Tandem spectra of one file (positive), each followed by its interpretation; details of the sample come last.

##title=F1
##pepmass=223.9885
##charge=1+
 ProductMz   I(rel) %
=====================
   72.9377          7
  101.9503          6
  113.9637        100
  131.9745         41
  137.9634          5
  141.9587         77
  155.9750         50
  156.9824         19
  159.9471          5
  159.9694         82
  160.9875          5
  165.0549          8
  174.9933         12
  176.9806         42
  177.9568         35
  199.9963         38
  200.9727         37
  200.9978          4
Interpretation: Reads as inorganic or metal-containing ion. Confidence 0.80. Elutes at 1.8 min.

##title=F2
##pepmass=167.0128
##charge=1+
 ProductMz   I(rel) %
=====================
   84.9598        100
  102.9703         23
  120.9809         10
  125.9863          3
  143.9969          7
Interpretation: Reads as inorganic or metal-containing ion. Confidence 0.80. Elutes at 1.8 min.

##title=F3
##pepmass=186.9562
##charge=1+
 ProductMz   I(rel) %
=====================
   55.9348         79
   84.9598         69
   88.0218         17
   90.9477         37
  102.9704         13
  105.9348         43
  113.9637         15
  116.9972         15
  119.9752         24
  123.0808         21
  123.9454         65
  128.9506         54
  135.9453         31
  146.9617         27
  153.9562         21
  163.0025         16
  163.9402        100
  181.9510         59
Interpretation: Reads as inorganic or metal-containing ion. Confidence 0.80. Elutes at 1.8 min.

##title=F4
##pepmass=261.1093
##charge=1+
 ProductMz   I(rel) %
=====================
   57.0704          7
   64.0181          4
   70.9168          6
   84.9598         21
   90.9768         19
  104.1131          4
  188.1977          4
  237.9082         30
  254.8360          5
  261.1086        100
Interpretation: The ion is C13H18NaO4+. This ion alone may not settle the call. Elutes at 1.8 min.

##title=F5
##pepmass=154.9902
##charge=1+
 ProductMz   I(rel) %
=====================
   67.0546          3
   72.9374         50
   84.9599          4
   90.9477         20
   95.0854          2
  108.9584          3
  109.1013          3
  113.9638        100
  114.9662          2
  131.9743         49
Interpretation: Reads as inorganic or metal-containing ion. Confidence 0.80. Elutes at 1.8 min.

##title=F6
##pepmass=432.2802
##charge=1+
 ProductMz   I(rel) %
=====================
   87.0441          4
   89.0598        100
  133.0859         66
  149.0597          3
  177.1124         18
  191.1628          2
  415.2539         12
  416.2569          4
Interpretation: Fragment formulas: 415.2539 C18H39O10+, 177.1124 C8H17O4+, 133.0859 C6H13O3+, 89.0598 C4H9O2+. [M+NH4]+ of C18H38O10, probably Nonaethylene glycol, OCCOCCOCCOCCOCCOCCOCCOCCOCCO. Class: Organooxygen compounds. Confidence 0.88. Elutes at 1.8 min.
Possible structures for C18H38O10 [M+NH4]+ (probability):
Nonaethylene glycol, OCCOCCOCCOCCOCCOCCOCCOCCOCCO, p=0.88
other, p=0.12

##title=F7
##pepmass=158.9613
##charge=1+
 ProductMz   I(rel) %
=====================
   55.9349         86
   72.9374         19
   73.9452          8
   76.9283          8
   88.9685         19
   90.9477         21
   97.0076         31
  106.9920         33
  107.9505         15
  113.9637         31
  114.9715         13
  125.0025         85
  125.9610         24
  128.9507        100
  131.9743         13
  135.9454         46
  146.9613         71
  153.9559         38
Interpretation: Reads as inorganic or metal-containing ion. Confidence 0.80. Elutes at 1.9 min.

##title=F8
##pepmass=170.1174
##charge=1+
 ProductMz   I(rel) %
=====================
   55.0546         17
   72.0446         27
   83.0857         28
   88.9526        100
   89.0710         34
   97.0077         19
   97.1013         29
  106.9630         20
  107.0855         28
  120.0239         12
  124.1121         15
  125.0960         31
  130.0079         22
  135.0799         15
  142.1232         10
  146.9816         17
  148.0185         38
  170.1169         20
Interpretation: Main product ions: 125.0960 C8H13O+, 97.1013 C7H13+, 83.0857 C6H11+. The ion is C9H16NO2+. Some main peaks are unassigned, so the spectrum may be mixed. Elutes at 1.9 min.

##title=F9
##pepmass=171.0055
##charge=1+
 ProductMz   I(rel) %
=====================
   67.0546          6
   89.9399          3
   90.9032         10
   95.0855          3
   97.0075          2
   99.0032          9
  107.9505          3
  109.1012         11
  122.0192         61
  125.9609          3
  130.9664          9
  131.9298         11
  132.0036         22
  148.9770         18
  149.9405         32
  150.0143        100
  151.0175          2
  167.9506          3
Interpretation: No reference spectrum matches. No formula scored well. Elutes at 1.9 min.

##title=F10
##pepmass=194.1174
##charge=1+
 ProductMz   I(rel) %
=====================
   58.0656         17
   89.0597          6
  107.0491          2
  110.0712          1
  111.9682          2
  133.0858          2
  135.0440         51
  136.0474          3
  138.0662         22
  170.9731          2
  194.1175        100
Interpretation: Fragments: 135.0440 C8H7O2+, 58.0656 C3H8N+. Tentatively (4-carboxyphenyl)methyl-trimethylazanium, C[N+](C)(C)Cc1ccc(C(=O)O)cc1 (C11H16NO2, [M]+). Confidence 0.55. Elutes at 2.0 min.
Possible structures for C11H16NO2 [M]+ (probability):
(4-carboxyphenyl)methyl-trimethylazanium, C[N+](C)(C)Cc1ccc(C(=O)O)cc1, p=0.55
(3-carboxyphenyl)methyl-trimethylazanium, C[N+](C)(C)Cc1cccc(C(=O)O)c1, p=0.06
other, p=0.39

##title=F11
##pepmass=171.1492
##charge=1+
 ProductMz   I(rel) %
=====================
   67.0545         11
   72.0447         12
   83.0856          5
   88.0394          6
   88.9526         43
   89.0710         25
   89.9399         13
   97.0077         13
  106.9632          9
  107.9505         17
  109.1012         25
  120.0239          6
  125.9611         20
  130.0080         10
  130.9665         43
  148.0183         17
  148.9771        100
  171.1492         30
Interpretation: Tentative composition C9H19N2O+. This scan alone may not settle the call. Some main peaks are unassigned, so the spectrum may be mixed. Elutes at 2.0 min.

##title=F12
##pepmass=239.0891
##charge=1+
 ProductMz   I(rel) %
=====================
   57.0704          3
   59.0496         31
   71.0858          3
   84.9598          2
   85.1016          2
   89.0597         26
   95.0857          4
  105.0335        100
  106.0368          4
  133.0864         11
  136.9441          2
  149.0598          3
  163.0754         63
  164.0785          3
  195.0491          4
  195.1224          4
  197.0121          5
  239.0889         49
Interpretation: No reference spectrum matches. No formula scored well. Elutes at 2.1 min.

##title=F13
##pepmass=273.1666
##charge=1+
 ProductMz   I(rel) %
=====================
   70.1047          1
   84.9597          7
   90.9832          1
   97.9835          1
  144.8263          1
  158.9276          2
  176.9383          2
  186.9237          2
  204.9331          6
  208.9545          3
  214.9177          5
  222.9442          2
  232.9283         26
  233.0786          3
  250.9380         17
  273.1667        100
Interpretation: The ion is C12H26NaO5+. This ion alone may not settle the call. Elutes at 2.1 min.

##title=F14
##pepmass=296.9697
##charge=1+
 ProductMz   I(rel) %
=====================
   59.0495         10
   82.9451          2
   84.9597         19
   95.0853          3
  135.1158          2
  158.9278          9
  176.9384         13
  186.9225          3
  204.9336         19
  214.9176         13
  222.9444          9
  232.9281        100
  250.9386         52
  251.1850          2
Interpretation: Reads as inorganic or metal-containing ion. Confidence 0.80. Elutes at 2.1 min.

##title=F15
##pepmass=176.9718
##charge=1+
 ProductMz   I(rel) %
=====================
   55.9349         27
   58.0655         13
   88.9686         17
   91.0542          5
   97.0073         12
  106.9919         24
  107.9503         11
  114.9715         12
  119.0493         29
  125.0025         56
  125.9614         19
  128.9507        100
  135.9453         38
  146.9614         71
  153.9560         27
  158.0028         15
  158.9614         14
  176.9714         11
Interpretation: Reads as inorganic or metal-containing ion. Confidence 0.80. Elutes at 2.1 min.

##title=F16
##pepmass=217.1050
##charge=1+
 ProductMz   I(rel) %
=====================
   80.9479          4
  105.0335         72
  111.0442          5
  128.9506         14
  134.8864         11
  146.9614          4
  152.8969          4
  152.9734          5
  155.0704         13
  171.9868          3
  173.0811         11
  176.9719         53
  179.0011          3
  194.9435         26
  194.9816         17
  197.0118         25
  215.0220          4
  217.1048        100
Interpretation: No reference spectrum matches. No formula scored well. Elutes at 2.1 min.

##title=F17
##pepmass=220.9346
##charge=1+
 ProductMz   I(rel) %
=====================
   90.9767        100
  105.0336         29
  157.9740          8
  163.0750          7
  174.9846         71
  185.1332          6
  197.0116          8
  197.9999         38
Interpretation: Reads as inorganic or metal-containing ion. Confidence 0.80. Elutes at 2.1 min.

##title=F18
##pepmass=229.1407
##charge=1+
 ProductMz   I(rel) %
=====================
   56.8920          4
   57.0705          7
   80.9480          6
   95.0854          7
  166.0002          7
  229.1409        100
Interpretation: Fragments: 95.0854 C7H11+, 57.0705 C4H9+. Tentative composition C10H22NaO4+. Elutes at 2.2 min.

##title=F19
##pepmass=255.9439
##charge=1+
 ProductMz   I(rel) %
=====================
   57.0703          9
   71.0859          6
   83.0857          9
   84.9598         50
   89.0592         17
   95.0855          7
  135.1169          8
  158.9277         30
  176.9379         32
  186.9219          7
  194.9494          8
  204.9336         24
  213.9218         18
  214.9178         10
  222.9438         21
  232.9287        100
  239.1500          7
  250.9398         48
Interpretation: Reads as inorganic or metal-containing ion. Confidence 0.80. Elutes at 2.2 min.

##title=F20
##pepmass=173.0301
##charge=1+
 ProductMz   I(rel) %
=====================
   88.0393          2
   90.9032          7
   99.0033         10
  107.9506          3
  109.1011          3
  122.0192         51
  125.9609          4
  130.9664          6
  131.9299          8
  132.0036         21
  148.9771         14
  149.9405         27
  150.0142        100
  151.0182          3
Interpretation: Reads as inorganic or metal-containing ion. This scan alone may not settle the call. Confidence 0.78. Elutes at 2.2 min.

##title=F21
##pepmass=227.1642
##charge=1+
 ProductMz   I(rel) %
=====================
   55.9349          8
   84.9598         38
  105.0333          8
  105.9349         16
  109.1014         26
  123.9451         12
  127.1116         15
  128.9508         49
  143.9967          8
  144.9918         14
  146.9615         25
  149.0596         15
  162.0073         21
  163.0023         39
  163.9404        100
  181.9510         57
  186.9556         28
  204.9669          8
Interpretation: Main product ions: 127.1116 C8H15O+, 109.1014 C8H13+, 105.0333 C7H5O+. Tentative composition C13H23O3+. Some main peaks are unassigned, so the spectrum may be mixed. Elutes at 2.2 min.

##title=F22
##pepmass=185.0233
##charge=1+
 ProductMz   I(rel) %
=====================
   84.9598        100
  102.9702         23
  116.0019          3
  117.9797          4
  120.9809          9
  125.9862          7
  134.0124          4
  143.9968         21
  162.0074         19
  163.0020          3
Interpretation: Probably not a sample metabolite as such: calcium adduct ion, CaC5H9N2O3+. Confidence 0.93. Elutes at 2.2 min.

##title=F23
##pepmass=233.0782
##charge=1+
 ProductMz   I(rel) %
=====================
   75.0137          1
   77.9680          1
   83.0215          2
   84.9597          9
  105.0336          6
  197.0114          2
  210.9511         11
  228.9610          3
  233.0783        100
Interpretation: Tentative composition C11H14NaO4+. Elutes at 2.3 min.

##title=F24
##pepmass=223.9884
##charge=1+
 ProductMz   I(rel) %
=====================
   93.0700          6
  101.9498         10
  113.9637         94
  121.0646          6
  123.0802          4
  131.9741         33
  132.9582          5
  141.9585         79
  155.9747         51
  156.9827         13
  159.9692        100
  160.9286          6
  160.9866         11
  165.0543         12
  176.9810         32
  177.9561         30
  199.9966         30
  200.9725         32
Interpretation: Reads as inorganic or metal-containing ion. Confidence 0.80. Elutes at 2.3 min.

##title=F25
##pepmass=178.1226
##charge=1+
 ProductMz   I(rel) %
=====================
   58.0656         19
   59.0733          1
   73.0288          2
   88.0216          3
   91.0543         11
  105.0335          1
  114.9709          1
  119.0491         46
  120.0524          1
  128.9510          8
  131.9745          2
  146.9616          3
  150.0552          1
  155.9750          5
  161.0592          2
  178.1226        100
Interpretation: Peaks explained: 119.0491 C8H7O+, 91.0543 C7H7+, 58.0656 C3H8N+. [M]+ of C11H16NO, probably trimethyl(phenacyl)azanium, C[N+](C)(C)CC(=O)c1ccccc1. Confidence 0.75. Elutes at 2.3 min.
Possible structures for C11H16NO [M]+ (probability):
trimethyl(phenacyl)azanium, C[N+](C)(C)CC(=O)c1ccccc1, p=0.75
other, p=0.25

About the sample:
Organism: Leptospira
Instrument: Q Exactive
Preparation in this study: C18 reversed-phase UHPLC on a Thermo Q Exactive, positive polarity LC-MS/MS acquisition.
Study design: Leptospira was grown in two media (EMJH and a second medium, MM) and sampled after different cultivation times to determine how long cultivation is needed to detect enough molecules by mass spectrometry. Runs include a solvent blank, a standard mix and resuspension samples.
Method: C18 RP-UHPLC Q Exactive positive mode
